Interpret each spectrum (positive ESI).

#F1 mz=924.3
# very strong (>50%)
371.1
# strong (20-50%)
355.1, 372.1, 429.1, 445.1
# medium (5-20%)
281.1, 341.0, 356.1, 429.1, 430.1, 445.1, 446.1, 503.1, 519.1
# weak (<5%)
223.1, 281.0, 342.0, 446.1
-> Reads as siloxane background ion. A better scan would help confirm this. Eluted at 14.9 min.

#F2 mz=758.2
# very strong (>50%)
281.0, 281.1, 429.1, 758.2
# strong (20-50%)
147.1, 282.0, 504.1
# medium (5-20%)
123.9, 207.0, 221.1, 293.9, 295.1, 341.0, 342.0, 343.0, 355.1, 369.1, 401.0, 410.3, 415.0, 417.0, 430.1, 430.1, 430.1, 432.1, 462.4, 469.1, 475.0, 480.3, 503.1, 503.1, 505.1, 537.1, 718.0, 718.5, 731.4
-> Reads as siloxane background ion. A better scan would help confirm this. Eluted at 15.3 min.

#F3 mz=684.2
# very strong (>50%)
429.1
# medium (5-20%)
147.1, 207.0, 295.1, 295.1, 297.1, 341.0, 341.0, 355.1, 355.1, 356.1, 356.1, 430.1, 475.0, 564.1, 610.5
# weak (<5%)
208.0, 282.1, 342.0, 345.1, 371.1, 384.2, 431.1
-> Reads as siloxane background ion. A better scan would help confirm this. Eluted at 14.1 min.

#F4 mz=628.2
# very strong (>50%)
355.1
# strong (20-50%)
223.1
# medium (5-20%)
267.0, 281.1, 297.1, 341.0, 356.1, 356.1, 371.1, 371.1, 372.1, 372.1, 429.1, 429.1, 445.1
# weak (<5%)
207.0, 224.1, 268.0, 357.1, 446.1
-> Reads as siloxane background ion. A better scan would help confirm this. Eluted at 12.6 min.

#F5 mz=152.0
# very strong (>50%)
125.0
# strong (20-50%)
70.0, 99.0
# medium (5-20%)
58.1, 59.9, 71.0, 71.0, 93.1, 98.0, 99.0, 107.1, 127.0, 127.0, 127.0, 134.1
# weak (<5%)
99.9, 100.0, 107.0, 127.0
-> Reads as inorganic or metal-containing ion. Eluted at 12.0 min.

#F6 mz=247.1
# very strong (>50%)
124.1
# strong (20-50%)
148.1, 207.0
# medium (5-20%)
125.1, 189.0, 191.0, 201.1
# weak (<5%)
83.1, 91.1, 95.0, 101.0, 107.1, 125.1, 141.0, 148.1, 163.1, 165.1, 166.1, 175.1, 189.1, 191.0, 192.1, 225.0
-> Reads as siloxane background ion. A better scan would help confirm this. Eluted at 14.2 min.

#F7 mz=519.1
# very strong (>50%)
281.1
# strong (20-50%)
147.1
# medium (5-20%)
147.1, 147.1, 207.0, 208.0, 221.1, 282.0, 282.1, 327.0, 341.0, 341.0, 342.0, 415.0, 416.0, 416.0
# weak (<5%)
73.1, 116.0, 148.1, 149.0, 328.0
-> Reads as siloxane background ion. Eluted at 11.9 min.

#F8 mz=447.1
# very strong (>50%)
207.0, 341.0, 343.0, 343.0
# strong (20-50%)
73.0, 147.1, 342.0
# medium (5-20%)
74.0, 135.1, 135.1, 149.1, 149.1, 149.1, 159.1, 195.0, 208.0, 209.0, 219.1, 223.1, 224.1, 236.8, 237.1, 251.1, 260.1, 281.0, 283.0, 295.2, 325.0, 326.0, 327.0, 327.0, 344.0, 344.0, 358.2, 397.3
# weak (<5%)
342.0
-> Reads as siloxane background ion. Eluted at 11.0 min.

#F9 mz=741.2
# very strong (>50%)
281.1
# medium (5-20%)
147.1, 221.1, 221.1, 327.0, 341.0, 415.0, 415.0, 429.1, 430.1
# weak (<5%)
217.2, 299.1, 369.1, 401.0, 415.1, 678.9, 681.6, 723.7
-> Reads as siloxane background ion. A better scan would help confirm this. Eluted at 13.7 min.

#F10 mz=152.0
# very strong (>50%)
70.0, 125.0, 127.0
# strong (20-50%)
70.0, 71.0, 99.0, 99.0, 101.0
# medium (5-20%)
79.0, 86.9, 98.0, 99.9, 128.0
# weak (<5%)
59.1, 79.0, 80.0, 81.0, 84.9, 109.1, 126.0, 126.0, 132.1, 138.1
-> Reads as inorganic or metal-containing ion. Eluted at 11.4 min.

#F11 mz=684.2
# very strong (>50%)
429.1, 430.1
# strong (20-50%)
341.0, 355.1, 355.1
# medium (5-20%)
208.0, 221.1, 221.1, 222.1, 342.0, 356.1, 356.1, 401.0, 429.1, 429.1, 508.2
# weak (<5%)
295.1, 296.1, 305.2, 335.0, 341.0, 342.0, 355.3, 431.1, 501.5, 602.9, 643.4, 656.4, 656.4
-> Reads as siloxane background ion. A better scan would help confirm this. Eluted at 14.4 min.

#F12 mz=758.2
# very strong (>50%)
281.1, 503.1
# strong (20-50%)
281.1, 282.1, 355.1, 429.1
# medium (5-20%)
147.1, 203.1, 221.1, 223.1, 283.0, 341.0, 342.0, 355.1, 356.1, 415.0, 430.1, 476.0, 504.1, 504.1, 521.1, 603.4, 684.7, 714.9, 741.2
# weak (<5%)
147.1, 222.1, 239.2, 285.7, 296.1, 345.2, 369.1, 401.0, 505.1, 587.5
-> Reads as siloxane background ion. A better scan would help confirm this. Eluted at 15.3 min.

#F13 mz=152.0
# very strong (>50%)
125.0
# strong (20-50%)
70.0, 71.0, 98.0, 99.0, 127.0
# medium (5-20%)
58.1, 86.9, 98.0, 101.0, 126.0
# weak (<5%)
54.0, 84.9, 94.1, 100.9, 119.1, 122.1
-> Reads as inorganic or metal-containing ion. Eluted at 11.7 min.

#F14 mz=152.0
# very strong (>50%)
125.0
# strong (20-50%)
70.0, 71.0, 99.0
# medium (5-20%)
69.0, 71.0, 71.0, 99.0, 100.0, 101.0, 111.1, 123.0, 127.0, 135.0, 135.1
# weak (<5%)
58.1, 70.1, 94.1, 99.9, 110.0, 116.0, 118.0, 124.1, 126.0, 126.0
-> Reads as inorganic or metal-containing ion. Eluted at 12.0 min.

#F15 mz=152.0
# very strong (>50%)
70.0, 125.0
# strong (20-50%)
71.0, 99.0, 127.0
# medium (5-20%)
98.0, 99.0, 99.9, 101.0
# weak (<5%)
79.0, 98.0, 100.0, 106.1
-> Reads as inorganic or metal-containing ion. Eluted at 11.1 min.

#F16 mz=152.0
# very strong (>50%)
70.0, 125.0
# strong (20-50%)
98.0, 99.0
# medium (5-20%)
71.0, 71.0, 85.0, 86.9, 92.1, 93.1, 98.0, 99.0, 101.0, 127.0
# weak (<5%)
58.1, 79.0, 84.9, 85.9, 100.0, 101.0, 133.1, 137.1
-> Reads as inorganic or metal-containing ion. Eluted at 11.4 min.

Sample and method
Source given for the study: cover crops
Preparation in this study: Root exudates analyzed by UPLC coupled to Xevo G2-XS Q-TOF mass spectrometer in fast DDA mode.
This injection: material: root exudate
Project: CoverCrop RootExudates LCMS/MS DDA
Tags: cover crops
